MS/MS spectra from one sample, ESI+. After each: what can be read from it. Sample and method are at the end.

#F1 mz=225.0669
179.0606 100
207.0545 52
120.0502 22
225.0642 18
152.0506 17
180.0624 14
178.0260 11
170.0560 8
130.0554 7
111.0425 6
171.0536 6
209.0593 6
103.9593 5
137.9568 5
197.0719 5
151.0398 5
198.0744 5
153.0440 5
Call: [M+H]+ of C13H8N2O2, probably phenazine-1-carboxylic acid, O=C(O)c1cccc2nc3ccccc3nc12. This scan alone may not settle the call. (p = 0.89). Retention time: 3.2 min.
Ranked candidates for C13H8N2O2 [M+H]+: 0.89 phenazine-1-carboxylic acid, O=C(O)c1cccc2nc3ccccc3nc12; 0.11 other
Annotated peaks: 152.0506 = C11H6N+ loss of C2H3NO2; 171.0536 = C10H7N2O+ loss of C3H2O; 179.0606 = C12H7N2+ loss of CH2O2; 197.0719 = C12H9N2O+ loss of CO; 207.0545 = C13H7N2O+ loss of H2O; 225.0642 = precursor

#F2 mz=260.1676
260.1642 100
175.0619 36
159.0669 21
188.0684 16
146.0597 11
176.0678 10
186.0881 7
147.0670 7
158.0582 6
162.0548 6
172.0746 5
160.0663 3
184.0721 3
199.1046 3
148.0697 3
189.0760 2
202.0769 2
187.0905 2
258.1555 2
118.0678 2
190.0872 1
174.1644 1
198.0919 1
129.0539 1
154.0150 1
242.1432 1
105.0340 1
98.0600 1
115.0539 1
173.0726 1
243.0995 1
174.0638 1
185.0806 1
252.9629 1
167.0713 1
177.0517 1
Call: Reads as calcium adduct ion (CaC15H26N+). (p = 0.53). Retention time: 3.3 min.

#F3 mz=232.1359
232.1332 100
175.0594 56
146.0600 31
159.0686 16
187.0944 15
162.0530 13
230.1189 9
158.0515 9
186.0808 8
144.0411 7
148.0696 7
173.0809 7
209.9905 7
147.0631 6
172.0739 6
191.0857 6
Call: Ion formula probably C14H18NO2+. This scan alone may not settle the call. Retention time: 3.4 min.

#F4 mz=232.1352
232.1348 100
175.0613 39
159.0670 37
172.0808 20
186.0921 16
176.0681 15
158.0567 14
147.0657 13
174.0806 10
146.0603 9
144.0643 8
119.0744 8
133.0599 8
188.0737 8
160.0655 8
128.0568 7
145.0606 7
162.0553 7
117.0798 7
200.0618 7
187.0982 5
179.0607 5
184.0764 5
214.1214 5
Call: Ion formula probably C14H18NO2+. (p = 0.79). Retention time: 3.4 min.
Ranked candidates for C14H17NO2 [M+H]+: 0.34 1-hydroxy-2-pentylquinolin-4-one, CCCCCc1cc(=O)c2ccccc2n1O; 0.66 other
Annotated peaks: 146.0603 = C9H8NO+ loss of C5H10O; 162.0553 = C9H8NO2+ loss of C5H10; 184.0764 = C12H10NO+ loss of C2H8O; 186.0921 = C12H12NO+ loss of C2H6O; 214.1214 = C14H16NO+ loss of H2O; 232.1348 = precursor

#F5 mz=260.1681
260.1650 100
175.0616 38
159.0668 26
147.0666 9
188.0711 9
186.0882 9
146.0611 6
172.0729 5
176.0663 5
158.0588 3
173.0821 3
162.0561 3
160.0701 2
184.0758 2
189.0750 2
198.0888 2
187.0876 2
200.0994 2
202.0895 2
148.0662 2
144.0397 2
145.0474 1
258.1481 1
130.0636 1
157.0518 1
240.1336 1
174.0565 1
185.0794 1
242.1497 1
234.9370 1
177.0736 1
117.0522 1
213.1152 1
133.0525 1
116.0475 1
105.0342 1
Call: Reads as calcium adduct ion (CaC15H26N+). (p = 0.70). Retention time: 3.5 min.

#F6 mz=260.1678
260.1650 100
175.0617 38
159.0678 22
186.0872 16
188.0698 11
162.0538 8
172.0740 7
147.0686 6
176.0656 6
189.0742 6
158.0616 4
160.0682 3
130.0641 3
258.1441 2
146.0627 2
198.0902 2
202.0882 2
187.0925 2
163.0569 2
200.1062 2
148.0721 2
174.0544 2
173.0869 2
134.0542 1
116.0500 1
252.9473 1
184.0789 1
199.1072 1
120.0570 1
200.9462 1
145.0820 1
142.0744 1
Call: Reads as calcium adduct ion (CaC15H26N+). (p = 0.70). Retention time: 3.5 min.

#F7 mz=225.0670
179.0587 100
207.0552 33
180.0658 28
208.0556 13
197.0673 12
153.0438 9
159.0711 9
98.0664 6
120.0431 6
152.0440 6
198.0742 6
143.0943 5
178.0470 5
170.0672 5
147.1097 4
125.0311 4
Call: [M+H]+ of C13H8N2O2, probably phenazine-1-carboxylic acid, O=C(O)c1cccc2nc3ccccc3nc12. Likely class: Diazanaphthalenes. This scan alone may not settle the call. (p = 0.90). Retention time: 3.5 min.
Ranked candidates for C13H8N2O2 [M+H]+: 0.90 phenazine-1-carboxylic acid, O=C(O)c1cccc2nc3ccccc3nc12; 0.10 other
Annotated peaks: 120.0431 = C7H6NO+; 179.0587 = C12H7N2+ loss of CH2O2; 207.0552 = C13H7N2O+ loss of H2O

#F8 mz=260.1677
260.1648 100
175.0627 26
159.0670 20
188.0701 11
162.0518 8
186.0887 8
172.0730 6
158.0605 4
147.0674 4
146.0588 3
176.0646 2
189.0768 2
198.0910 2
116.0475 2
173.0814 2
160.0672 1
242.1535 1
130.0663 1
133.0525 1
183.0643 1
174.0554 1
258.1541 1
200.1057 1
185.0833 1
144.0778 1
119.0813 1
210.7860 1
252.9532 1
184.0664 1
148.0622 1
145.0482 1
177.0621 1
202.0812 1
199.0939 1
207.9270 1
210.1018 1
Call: Reads as calcium adduct ion (CaC15H26N+). (p = 0.70). Retention time: 3.5 min.

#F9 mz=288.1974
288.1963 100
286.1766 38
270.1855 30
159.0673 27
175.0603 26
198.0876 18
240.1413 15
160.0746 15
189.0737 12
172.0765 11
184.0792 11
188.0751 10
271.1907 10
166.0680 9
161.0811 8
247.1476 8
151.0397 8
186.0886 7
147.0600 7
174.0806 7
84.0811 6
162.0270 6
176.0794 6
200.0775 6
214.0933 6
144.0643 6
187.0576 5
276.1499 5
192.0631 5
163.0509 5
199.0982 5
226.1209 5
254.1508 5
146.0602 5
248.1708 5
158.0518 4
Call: Ion formula probably C18H26NO2+. Retention time: 3.5 min.

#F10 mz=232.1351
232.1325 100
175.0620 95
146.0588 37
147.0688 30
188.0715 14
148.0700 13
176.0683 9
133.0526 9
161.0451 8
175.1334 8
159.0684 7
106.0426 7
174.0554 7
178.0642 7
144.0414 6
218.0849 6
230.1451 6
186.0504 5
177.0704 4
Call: C14H18NO2+; most likely C14H17NO2 as [M+H]+. No structure assigned. Likely class: Quinolines and derivatives. (p = 0.87). Retention time: 3.6 min.
Ranked candidates for C14H17NO2 [M+H]+: 0.14 3-hydroxy-2-pentyl-1H-quinolin-4-one, CCCCCc1nc2ccccc2c(O)c1O (in silico); 0.86 other
Annotated peaks: 146.0588 = C9H8NO+ loss of C5H10O; 174.0554 = C10H8NO2+ loss of C4H10; 188.0715 = C11H10NO2+ loss of C3H8; 232.1325 = precursor

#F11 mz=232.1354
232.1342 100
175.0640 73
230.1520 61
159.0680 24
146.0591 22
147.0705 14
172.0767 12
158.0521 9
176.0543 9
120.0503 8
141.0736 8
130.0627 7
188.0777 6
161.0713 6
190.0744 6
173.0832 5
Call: C14H18NO2+; most likely C14H17NO2 as [M+H]+. No structure assigned. (p = 0.77). Retention time: 3.6 min.
Annotated peaks: 146.0591 = C9H8NO+ loss of C5H10O; 172.0767 = C11H10NO+ loss of C3H8O; 232.1342 = precursor

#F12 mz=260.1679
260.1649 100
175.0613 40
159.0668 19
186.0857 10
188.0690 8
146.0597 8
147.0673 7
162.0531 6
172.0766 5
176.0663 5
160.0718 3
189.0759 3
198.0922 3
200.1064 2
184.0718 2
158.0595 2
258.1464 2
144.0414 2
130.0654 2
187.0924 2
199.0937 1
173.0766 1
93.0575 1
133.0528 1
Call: Reads as calcium adduct ion (CaC15H26N+). (p = 0.70). Retention time: 3.6 min.

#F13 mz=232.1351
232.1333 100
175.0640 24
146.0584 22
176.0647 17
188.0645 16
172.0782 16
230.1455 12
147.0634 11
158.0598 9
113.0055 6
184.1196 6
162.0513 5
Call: Ion formula probably C14H18NO2+. This scan alone may not settle the call. Retention time: 3.6 min.

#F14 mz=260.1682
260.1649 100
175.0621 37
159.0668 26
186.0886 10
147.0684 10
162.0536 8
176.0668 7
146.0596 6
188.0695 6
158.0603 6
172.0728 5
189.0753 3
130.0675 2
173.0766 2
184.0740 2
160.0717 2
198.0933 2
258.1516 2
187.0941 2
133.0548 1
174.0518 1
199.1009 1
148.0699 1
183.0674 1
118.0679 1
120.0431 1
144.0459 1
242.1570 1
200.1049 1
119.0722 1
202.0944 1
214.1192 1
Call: Reads as calcium adduct ion (CaC15H26N+). (p = 0.70). Retention time: 3.7 min.

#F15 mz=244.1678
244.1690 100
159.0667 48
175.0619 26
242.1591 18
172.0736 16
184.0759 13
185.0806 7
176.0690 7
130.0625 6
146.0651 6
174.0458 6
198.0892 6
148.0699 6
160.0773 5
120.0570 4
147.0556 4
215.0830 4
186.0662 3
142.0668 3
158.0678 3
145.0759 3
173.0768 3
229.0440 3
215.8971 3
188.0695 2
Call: Ion formula probably C16H22NO+. This scan alone may not settle the call. Retention time: 3.7 min.

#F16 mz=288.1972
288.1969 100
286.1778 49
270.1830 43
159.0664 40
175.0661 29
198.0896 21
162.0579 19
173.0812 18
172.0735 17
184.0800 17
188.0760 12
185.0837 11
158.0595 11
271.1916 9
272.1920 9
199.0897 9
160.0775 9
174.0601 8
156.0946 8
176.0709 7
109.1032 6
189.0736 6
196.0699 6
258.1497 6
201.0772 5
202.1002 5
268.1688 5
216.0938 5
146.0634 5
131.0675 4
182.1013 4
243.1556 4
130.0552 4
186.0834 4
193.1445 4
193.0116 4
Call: Ion formula probably C18H26NO2+. Retention time: 3.7 min.

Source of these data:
Organism or sample type: Pseudomonas aeruginosa
Mass spectrometer: microTOF LC
Extract: ethyl acetate/methanol
Genotype: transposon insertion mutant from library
Strain: PA14
Project: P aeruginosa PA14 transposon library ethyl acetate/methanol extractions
